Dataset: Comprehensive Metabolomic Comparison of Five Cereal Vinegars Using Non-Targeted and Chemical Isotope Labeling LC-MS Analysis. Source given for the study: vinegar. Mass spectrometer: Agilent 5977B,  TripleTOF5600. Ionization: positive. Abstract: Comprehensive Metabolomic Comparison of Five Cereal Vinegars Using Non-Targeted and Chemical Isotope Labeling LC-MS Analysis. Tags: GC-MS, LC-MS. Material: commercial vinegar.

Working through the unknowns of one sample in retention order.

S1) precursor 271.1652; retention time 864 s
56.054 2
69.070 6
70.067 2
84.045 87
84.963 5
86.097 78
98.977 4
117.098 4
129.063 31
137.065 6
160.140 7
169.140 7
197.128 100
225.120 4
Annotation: Ion C13H23N2O4+, likely [M+H]+ of C13H22N2O4; structure open. Likely class: Carboxylic acids and derivatives. (p = 0.88).
Peak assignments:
  69.070: C5H9+
  84.045: C4H6NO+
  86.097: C5H12N+
  197.128: C10H17N2O2+
Possible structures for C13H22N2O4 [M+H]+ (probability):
  21% CCOC(=O)C(NC(=O)C1CCC(=O)N1)C(C)CC (in silico)
  79% something else

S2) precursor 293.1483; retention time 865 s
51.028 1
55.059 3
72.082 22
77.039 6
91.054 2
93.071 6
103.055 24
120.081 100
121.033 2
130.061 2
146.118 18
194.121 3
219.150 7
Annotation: Ion C13H22N2NaO4+, likely [M+Na]+ of C13H22N2O4; structure open. Likely class: Carboxylic acids and derivatives. Another ion of the same compound would help confirm this. (p = 0.81).
Peak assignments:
  77.039: C6H5+
  103.055: C8H7+
  120.081: C8H10N+
  146.118: C7H16NO2+
  219.150: C13H19N2O+

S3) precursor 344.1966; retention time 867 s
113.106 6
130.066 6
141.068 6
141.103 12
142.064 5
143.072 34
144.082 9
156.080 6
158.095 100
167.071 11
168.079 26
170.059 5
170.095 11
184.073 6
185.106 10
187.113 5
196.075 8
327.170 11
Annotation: Ion C19H26N3O3+, likely [M+H]+ of C19H25N3O3; structure open. (p = 0.99).
Peak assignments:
  130.066: C9H8N+
  141.103: C7H13N2O+
  143.072: C10H9N+•
  144.082: C10H10N+
  156.080: C11H10N+
  167.071: C9H11O3+
  168.079: C9H12O3+•
  184.073: C7H10N3O3+
  185.106: C12H13N2+
  187.113: C13H15O+
  196.075: C13H10NO+
  327.170: C19H23N2O3+
Possible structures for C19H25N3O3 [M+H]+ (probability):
  8% CC(C)CC(NC(=O)C1Cc2c([nH]c3ccccc23)C(C)N1)C(=O)O (in silico)
  5% CCC(C)C(NC(=O)C1Cc2c([nH]c3ccccc23)C(C)N1)C(=O)O (in silico)
  87% something else

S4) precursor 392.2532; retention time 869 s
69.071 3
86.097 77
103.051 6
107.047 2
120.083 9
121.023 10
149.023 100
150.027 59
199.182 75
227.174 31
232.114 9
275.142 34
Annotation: [M+H]+ of C21H33N3O4; a weak lead is Leu-Leu-Phe, CC(C)CC(N)C(=O)NC(CC(C)C)C(=O)NC(Cc1ccccc1)C(=O)O or something close to it. Likely class: Polypeptides. (p = 0.52).
Peak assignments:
  86.097: C5H12N+
  103.051: C3H7N2O2+
  149.023: C8H5O3+
  199.182: C11H23N2O+
Possible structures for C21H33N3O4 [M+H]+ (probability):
  11% Leu-Leu-Phe, CC(C)CC(N)C(=O)NC(CC(C)C)C(=O)NC(Cc1ccccc1)C(=O)O
  10% Leu-Ile-Phe, CCC(C)C(NC(=O)C(N)CC(C)C)C(=O)NC(Cc1ccccc1)C(=O)O
  6% Ile-Leu-Phe, CCC(C)C(N)C(=O)NC(CC(C)C)C(=O)NC(Cc1ccccc1)C(=O)O
  6% Ile-Ile-Phe, CCC(C)C(N)C(=O)NC(C(=O)NC(Cc1ccccc1)C(=O)O)C(C)CC
  67% something else

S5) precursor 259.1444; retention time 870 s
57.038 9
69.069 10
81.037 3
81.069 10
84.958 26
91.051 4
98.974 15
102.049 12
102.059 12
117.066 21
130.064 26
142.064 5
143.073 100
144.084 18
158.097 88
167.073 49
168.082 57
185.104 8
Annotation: Best ion formula, uncertain: C15H19N2O2+. (p = 0.56).
Peak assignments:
  69.069: C5H9+
  81.069: C6H9+
  117.066: C4H9N2O2+
  143.073: C10H9N+•
  158.097: C11H12N+
  167.073: C12H9N+•
Possible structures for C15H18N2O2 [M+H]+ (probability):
  37% CCOC(=O)C1Cc2c([nH]c3ccccc23)C(C)N1
  63% something else

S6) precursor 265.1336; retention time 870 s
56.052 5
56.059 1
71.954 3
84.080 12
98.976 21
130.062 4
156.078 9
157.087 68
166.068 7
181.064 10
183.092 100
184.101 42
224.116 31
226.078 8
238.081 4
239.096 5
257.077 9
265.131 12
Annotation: Ion C17H17N2O+, likely [M+H]+ of C17H16N2O; structure open. (p = 0.81).
Peak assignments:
  181.064: C13H9O+
  183.092: C12H11N2+
  184.101: C12H12N2+•
  265.131: precursor

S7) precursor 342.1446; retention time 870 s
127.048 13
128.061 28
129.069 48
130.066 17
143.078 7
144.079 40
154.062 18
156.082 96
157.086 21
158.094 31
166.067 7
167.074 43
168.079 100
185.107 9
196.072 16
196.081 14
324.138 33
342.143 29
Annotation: Low-mass fragments fit 156.082 C11H10N+, 130.066 C9H8N+. No formula scored well. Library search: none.

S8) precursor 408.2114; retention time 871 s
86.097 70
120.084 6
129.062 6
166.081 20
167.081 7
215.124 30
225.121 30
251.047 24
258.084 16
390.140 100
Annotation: Best ion formula, uncertain: C20H30N3O6+. The call may need more than this one scan.

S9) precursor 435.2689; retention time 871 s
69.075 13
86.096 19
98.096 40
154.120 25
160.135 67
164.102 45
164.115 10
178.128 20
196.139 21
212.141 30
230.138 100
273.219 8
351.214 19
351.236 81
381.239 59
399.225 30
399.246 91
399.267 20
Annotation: Mass differences fit 3 H2O to 381.239. Low-mass fragments fit 98.096 C6H12N+, 86.096 C5H12N+. No formula scored well. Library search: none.

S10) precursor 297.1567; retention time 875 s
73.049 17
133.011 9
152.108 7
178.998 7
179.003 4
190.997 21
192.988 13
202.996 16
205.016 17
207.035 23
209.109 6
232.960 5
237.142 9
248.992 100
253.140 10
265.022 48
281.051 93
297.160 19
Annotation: Reads as siloxane background ion. (p = 0.95)

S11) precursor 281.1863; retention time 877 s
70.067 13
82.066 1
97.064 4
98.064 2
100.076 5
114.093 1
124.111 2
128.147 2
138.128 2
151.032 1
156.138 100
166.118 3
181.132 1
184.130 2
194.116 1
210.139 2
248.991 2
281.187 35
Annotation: Ion C15H25N2O3+, likely [M+H]+ of C15H24N2O3; structure open. Likely class: Carboxylic acids and derivatives. (p = 0.74).
Peak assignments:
  100.076: C5H10NO+
  156.138: C9H18NO+
  281.187: precursor

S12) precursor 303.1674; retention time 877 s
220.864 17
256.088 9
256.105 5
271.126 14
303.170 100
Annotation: Ion formula C15H24N2NaO3+; adduct and structure open. Another ion of the same compound would help confirm this.

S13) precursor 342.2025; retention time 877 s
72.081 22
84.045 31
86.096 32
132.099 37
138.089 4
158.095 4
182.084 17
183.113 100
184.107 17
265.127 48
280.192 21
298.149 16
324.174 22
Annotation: Low-mass fragments fit 86.096 C5H12N+, 84.045 C4H6NO+, 72.081 C4H10N+. No formula scored well. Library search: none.

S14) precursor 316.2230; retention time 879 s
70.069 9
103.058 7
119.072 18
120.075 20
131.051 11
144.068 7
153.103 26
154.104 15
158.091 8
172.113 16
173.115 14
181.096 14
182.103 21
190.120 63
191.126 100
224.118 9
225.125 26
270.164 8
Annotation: Best ion formula, uncertain: C15H30N3O4+. The call may need more than this one scan. (p = 0.66).
Peak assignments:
  119.072: C8H9N+•
  153.103: C8H13N2O+
  172.113: C12H14N+

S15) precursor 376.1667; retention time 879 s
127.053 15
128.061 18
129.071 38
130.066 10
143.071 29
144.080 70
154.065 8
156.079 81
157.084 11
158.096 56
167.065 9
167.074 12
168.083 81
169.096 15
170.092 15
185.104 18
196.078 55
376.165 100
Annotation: Low-mass fragments fit 130.066 C9H8N+, 129.071 C10H9+. No formula scored well. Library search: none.

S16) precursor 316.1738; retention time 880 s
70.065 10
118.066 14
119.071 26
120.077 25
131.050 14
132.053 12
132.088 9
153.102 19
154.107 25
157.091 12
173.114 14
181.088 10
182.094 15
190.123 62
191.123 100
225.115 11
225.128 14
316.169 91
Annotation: Ion C18H23N2O3+, likely [M+H]+ of C18H22N2O3; structure open. The selected precursor is its M+1 isotope peak. (p = 0.72)

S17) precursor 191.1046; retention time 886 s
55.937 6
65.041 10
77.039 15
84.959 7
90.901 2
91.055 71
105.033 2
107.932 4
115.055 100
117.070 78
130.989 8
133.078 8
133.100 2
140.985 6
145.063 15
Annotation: Ion C12H15O2+, likely [M+H]+ of C12H14O2; structure open. (p = 0.78).
Peak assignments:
  77.039: C6H5+
  91.055: C7H7+
  115.055: C9H7+
  117.070: C9H9+
Possible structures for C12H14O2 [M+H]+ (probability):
  26% [(E)-3-phenylprop-2-enyl] propanoate, CCC(=O)OCC=Cc1ccccc1
  74% something else

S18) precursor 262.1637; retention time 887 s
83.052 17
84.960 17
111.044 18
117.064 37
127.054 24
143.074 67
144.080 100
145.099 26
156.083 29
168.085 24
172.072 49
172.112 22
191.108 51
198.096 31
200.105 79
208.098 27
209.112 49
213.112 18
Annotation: Best ion formula, uncertain: C12H24NO5+. A better scan would help confirm this.

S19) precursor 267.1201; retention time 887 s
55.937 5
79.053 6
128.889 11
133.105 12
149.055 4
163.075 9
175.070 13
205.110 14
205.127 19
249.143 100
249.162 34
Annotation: Best ion formula, uncertain: C12H20NaO5+. Another ion of the same compound would help confirm this. Some main peaks are unassigned, so the spectrum may be mixed.

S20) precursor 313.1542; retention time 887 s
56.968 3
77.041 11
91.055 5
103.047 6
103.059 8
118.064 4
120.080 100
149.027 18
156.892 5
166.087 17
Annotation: Best ion formula, uncertain: C18H21N2O3+. The call may need more than this one scan.

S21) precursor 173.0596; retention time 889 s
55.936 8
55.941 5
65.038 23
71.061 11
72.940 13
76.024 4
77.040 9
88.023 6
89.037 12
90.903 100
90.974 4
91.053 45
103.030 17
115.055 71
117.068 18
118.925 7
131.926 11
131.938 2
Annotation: Ion formula C11H9O2+; adduct and structure open. Another ion of the same compound would help confirm this. Some main peaks are unassigned, so the spectrum may be mixed.

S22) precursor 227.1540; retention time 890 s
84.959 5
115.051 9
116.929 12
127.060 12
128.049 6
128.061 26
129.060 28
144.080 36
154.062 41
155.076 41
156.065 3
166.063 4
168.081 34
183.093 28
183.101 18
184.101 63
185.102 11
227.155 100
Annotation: Ion C15H19N2+, likely [M+H]+ of C15H18N2; structure open.

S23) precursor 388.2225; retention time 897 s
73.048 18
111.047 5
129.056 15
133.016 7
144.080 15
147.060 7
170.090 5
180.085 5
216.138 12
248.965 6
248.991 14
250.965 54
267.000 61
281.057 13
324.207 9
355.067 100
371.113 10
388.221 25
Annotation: Reads as siloxane background ion. (p = 0.95)

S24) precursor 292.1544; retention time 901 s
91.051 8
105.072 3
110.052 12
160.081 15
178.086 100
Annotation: Ion C16H22NO4+, likely [M+H]+ of C16H21NO4; structure open. (p = 0.90).
Peak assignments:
  178.086: C10H12NO2+
Possible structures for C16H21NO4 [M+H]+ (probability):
  7% CCOC(=O)C(C)(C)Oc1ccc(C(C)=CN=O)cc1C
  3% 6-[3-(2-oxopyrrolidin-1-yl)phenoxy]hexanoic acid, O=C(O)CCCCCOc1cccc(N2CCCC2=O)c1
  90% something else

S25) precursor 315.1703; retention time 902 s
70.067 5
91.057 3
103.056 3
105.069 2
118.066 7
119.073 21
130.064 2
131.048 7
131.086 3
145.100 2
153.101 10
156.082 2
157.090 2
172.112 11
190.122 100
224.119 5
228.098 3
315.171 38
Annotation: Ion C18H23N2O3+, likely [M+H]+ of C18H22N2O3; structure open. (p = 0.81).
Peak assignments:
  118.066: C8H8N+
  119.073: C8H9N+•
  131.048: C9H7O+
  172.112: C12H14N+
  190.122: C12H16NO+
  315.171: precursor
